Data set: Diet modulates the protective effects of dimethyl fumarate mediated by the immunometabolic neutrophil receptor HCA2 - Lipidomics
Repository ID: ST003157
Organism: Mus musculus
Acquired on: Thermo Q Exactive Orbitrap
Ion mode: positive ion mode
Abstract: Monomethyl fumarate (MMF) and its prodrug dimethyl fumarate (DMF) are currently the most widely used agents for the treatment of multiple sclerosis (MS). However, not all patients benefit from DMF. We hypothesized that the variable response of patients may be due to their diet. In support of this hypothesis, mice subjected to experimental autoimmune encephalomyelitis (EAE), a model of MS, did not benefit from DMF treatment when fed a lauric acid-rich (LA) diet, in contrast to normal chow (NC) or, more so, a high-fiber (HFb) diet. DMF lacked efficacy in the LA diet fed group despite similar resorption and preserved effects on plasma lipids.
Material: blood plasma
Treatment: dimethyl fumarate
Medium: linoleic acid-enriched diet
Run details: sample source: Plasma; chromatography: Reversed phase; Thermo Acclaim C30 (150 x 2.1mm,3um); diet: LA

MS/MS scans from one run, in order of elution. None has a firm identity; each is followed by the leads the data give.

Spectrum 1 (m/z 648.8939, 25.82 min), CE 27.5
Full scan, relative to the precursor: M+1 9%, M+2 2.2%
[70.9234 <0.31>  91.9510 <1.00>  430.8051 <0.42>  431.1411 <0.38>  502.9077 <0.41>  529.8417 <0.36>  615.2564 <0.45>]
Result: Likely inorganic or metal-containing ion.

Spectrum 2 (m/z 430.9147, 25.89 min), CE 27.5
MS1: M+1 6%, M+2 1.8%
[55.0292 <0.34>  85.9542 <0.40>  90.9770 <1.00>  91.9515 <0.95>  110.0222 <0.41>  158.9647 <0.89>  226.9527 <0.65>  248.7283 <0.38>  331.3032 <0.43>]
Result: Likely inorganic or metal-containing ion.

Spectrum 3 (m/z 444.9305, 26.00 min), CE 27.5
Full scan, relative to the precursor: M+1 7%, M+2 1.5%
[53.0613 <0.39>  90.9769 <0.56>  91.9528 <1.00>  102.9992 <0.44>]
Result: Likely inorganic or metal-containing ion. A better scan would help confirm this.

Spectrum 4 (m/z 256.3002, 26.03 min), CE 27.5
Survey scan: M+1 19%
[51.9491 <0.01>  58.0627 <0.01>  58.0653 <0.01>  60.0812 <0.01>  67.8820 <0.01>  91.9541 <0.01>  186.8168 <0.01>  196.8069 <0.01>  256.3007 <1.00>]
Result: Ion formula C17H38N+; adduct and structure open.

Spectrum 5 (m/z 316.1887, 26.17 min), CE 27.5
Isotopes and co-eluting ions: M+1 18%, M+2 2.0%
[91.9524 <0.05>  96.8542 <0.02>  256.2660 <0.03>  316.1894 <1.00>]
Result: Ion formula probably C17H27NNaO3+. A better scan would help confirm this.

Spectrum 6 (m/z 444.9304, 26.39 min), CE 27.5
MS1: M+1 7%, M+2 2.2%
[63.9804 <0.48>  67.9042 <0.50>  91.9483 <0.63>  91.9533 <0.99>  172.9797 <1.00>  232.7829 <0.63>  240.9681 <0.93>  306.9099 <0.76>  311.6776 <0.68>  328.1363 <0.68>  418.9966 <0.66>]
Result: Likely inorganic or metal-containing ion.

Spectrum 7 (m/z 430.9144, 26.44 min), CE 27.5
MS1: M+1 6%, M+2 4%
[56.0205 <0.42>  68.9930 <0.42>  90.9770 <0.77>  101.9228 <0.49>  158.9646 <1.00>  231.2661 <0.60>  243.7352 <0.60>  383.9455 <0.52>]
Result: Likely inorganic or metal-containing ion.

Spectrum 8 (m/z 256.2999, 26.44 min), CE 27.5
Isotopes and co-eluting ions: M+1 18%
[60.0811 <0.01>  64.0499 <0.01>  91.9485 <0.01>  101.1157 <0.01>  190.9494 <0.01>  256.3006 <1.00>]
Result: Ion formula C17H38N+; adduct and structure open.

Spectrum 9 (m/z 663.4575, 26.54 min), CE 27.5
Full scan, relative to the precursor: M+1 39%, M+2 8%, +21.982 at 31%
[51.8976 <0.09>  51.9928 <0.10>  56.0658 <0.10>  90.1251 <0.09>  91.9478 <0.13>  91.9529 <0.30>  348.1275 <0.13>  374.6642 <0.14>  400.4492 <0.13>  439.2027 <0.26>[C26H32O4P+]  495.2668 <1.00>[C30H40O4P+]  551.3304 <0.34>[C34H48O4P+]  607.3875 <0.12>  661.8751 <0.12>]
Result: Likely Tris(2,4-di-tert-butylphenyl)phosphate, CC(C)(C)c1ccc(OP(=O)(Oc2ccc(C(C)(C)C)cc2C(C)(C)C)Oc2ccc(C(C)(C)C)cc2C(C)(C)C)c(C(C)(C)C)c1 (C42H63O4P, [M+H]+). A better scan would help confirm this.
Ranked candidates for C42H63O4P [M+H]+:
  0.74 Tris(2,4-di-tert-butylphenyl)phosphate, CC(C)(C)c1ccc(OP(=O)(Oc2ccc(C(C)(C)C)cc2C(C)(C)C)Oc2ccc(C(C)(C)C)cc2C(C)(C)C)c(C(C)(C)C)c1
  0.04 tris(3,5-ditert-butylphenyl) phosphate, CC(C)(C)c1cc(OP(=O)(Oc2cc(C(C)(C)C)cc(C(C)(C)C)c2)Oc2cc(C(C)(C)C)cc(C(C)(C)C)c2)cc(C(C)(C)C)c1
  0.22 something else

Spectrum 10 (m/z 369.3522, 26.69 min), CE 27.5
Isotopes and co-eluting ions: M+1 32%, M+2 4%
[57.9932 <0.07>  81.0702 <0.09>[C6H9+]  83.0860 <0.10>[C6H11+]  91.9519 <0.14>  95.0858 <0.17>[C7H11+]  105.0698 <0.07>[C8H9+]  109.1016 <0.20>[C8H13+]  135.1172 <0.16>[C10H15+]  147.1174 <0.27>[C11H15+]  149.1328 <0.09>[C11H17+]  161.1331 <0.22>[C12H17+]  181.1047 <0.07>  215.1806 <0.08>[C16H23+]  218.0115 <0.08>  243.2113 <0.09>[C18H27+]  259.2440 <0.09>[C19H31+]  277.2172 <0.09>  369.3529 <1.00>[C27H45+ precursor]]
Result: [M+H-2H2O]+ of C27H48O2; a weak lead is 5-beta-cholestan-3-beta,6-beta-diol, CC(C)CCCC(C)C1CCC2C3CC(O)C4CC(O)CCC4(C)C3CCC12C or something close to it. Class: Steroids and steroid derivatives.
Ranked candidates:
  0.14 Cholestan-3-One, CC(C)CCCC(C)C1CCC2C3CCC4CC(=O)CCC4(C)C3CCC12C as [M+H-H2O]+
  0.05 5-beta-cholestan-3-beta,6-beta-diol, CC(C)CCCC(C)C1CCC2C3CC(O)C4CC(O)CCC4(C)C3CCC12C as [M+H-2H2O]+
  0.05 CC(C)CCCC(C)C1CCC2C3CCC4CC(O)CC(O)C4(C)C3CCC12C as [M+H-2H2O]+
  0.03 5alpha-Hydroxycholesterol, CC(C)CCCC(C)C1CCC2C3CCC4(O)CC(O)CCC4(C)C3CCC12C as [M+H-2H2O]+
  0.03 5beta-cholestane-3alpha,7alpha-diol, CC(C)CCCC(C)C1CCC2C3C(O)CC4CC(O)CCC4(C)C3CCC12C as [M+H-2H2O]+
  0.70 something else

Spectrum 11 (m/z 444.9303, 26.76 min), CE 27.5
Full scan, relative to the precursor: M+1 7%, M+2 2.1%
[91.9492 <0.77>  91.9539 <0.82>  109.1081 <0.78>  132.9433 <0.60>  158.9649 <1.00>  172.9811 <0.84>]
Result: Likely inorganic or metal-containing ion.

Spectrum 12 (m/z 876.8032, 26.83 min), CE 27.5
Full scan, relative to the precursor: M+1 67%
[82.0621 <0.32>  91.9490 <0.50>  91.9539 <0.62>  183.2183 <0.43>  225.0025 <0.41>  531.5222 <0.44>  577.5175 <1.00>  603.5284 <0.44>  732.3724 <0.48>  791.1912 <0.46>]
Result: Ion formula probably C55H106NO6+. Much of the strong signal is not assigned to this ion.

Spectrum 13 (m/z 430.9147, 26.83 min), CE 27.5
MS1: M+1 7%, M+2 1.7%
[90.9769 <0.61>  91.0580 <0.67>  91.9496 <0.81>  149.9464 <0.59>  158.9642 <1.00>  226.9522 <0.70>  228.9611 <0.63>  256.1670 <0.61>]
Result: Likely inorganic or metal-containing ion.

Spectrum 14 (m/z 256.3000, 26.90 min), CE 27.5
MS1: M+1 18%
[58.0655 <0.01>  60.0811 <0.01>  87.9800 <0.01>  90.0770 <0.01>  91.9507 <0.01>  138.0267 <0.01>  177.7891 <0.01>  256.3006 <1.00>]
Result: Ion formula C17H38N+; adduct and structure open. A better scan would help confirm this.

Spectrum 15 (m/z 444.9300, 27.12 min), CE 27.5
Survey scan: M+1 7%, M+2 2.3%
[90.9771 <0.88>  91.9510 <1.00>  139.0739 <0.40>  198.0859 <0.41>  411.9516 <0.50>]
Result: Likely inorganic or metal-containing ion.
